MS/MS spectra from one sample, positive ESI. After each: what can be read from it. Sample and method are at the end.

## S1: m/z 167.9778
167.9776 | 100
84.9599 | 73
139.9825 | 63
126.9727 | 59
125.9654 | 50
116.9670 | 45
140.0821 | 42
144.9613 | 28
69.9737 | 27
Reads as inorganic or metal-containing ion. It comes off at 0.6 min. CE 30.

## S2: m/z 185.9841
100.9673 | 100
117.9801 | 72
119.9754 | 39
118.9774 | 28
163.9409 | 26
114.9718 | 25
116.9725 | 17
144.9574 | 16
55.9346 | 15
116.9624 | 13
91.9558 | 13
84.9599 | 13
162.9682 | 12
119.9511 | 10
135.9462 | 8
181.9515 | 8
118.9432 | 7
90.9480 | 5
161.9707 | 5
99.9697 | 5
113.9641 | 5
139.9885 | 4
Reads as inorganic or metal-containing ion. It comes off at 0.7 min. CE 30.

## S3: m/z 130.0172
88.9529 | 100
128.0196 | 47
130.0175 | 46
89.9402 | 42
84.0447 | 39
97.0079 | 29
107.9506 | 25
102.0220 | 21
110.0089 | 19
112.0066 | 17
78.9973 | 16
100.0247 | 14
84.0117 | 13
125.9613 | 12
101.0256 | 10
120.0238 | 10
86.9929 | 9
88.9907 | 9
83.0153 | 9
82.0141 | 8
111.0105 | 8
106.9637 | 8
Losses from the precursor: H2O to 112.0066, CO to 102.0220, CH2O2 to 84.0117. No confident formula. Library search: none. It comes off at 0.6 min. CE 30.

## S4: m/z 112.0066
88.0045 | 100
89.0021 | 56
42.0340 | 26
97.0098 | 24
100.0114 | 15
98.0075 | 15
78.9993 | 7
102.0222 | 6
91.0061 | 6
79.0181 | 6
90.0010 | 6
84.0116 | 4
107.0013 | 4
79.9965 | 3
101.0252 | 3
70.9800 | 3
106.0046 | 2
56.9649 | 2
No confident formula. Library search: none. The spectrum may be mixed. It comes off at 0.7 min. CE 30.

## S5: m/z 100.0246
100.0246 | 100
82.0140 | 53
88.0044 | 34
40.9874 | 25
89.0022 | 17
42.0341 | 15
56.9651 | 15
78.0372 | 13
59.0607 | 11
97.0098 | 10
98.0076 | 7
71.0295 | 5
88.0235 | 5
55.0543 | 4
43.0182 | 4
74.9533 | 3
Losses from the precursor: H2O to 82.0140. No confident formula. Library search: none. The spectrum may be mixed. It comes off at 0.6 min. CE 30.

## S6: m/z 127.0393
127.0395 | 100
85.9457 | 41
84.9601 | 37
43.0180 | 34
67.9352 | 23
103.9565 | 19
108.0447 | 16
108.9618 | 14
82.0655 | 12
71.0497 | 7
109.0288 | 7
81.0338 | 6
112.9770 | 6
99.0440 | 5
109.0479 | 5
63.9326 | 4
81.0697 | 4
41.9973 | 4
The ion is C6H7O3+. The spectrum may be mixed. It comes off at 0.6 min. CE 30.

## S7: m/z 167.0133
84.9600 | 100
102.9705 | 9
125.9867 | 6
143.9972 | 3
Reads as inorganic or metal-containing ion. It comes off at 0.6 min. CE 30.

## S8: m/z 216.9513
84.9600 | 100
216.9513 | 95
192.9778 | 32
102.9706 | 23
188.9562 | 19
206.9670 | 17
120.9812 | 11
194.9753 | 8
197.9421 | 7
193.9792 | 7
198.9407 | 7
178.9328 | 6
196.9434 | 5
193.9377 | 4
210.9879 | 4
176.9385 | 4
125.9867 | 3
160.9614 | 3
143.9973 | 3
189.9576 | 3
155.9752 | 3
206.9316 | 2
Reads as inorganic or metal-containing ion. It comes off at 0.7 min. CE 30.

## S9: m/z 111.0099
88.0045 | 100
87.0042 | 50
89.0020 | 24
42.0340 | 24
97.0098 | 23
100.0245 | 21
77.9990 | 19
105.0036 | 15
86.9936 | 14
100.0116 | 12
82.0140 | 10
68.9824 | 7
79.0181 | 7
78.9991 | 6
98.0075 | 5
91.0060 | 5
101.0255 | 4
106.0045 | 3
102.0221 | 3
Small ions: 79.0181 C5H3O+. No confident formula. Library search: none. The spectrum may be mixed. It comes off at 0.7 min. CE 30.

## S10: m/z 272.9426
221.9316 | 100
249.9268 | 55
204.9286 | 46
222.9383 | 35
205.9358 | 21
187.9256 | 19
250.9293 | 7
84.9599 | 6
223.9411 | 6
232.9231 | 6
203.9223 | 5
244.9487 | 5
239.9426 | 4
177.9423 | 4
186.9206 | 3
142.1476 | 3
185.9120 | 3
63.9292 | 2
Reads as inorganic or metal-containing ion. It comes off at 0.6 min. CE 30.

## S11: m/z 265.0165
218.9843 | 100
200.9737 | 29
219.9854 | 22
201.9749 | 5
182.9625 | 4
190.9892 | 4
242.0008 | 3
Reads as inorganic or metal-containing ion. It comes off at 0.7 min. CE 30.

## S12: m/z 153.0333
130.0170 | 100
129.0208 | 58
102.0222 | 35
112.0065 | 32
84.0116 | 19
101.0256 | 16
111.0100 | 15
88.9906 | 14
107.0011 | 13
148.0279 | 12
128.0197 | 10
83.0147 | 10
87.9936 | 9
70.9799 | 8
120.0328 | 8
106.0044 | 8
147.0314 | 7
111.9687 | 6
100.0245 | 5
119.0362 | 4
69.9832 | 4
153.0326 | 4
Likely magnesium adduct ion: MgC5H9N2S+. It comes off at 0.6 min. CE 30.

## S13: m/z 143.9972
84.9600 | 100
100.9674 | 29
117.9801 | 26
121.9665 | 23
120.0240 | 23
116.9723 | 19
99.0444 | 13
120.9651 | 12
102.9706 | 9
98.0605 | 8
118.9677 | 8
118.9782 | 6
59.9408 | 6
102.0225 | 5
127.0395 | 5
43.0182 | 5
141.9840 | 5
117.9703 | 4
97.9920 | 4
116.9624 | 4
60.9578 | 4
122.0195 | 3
Reads as inorganic or metal-containing ion. It comes off at 0.6 min. CE 30.

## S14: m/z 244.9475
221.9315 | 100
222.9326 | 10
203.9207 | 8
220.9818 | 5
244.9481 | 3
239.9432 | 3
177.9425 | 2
Reads as inorganic or metal-containing ion. It comes off at 0.6 min. CE 30.

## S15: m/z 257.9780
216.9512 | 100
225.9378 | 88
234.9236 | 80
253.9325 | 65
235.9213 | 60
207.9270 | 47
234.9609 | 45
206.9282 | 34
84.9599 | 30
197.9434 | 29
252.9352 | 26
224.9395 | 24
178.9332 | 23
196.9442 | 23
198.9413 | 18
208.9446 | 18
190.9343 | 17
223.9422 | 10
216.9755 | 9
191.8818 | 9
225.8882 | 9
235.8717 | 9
Reads as inorganic or metal-containing ion. It comes off at 0.7 min. CE 30.

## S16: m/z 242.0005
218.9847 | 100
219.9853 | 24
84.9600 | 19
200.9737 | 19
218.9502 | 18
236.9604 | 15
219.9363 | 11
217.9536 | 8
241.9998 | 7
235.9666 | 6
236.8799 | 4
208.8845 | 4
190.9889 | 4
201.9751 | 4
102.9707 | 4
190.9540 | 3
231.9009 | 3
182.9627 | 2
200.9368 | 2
Reads as inorganic or metal-containing ion. It comes off at 0.6 min. CE 30.

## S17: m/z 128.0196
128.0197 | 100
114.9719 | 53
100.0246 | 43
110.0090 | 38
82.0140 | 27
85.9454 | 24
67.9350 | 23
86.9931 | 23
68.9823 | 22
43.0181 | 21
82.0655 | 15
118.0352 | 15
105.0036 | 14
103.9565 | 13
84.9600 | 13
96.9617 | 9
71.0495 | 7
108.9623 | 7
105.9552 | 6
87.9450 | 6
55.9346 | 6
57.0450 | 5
Likely magnesium adduct ion: MgC3H6NO3+. This scan alone may not settle the call. It comes off at 0.6 min. CE 30.

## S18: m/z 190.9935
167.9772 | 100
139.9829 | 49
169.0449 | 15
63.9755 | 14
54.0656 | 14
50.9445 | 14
Reads as inorganic or metal-containing ion. It comes off at 0.5 min. CE 30.

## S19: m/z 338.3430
83.0859 | 100 C6H11+
57.0700 | 93 C4H9+
109.1021 | 65 C8H13+
161.0374 | 63
230.0365 | 59
97.1015 | 56 C7H13+
149.9565 | 52
Ion formula probably C22H44NO+. It comes off at 0.5 min. CE 30.

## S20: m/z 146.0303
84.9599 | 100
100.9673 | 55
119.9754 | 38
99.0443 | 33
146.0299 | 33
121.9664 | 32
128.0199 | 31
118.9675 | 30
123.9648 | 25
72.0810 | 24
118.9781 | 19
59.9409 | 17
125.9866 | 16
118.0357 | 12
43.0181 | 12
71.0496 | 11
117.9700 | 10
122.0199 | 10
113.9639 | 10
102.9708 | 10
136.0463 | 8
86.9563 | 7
Reads as inorganic or metal-containing ion. This scan alone may not settle the call. It comes off at 0.7 min. CE 30.

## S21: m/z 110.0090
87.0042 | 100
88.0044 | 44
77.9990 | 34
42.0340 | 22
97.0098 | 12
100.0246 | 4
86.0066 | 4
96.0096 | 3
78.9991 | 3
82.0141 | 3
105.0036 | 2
Likely magnesium adduct ion: MgC3H4NO2+. It comes off at 0.6 min. CE 30.

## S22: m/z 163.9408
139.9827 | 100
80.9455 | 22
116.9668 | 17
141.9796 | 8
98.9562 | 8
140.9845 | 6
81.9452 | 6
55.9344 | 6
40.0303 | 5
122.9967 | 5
Reads as inorganic or metal-containing ion. It comes off at 0.6 min. CE 30.

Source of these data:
MS platform: Thermo Orbitrap Exploris 120
This injection: method: positive ion mode; strain: isolate FR1; material: sterilized milk culture; treatment: thermophilic isolate inoculated, 55 C for 48 hours; group: thermophile; chromatography: Reversed phase; ACQUITY UPLC HSS T3 (150 x 2.1mm,1.8um)
Title: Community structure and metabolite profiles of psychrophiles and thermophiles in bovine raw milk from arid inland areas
